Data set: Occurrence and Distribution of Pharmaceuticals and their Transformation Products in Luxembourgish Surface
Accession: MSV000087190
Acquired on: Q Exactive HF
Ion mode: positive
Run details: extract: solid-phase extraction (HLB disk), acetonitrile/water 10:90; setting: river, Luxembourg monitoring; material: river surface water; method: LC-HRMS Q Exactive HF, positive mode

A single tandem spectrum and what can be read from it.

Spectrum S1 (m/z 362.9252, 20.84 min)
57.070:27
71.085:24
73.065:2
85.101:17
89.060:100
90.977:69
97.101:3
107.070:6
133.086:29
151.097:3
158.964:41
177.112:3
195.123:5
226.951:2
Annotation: Likely salt cluster ion: C5H5O10Na6+. A better scan would help confirm this. (p = 0.92)
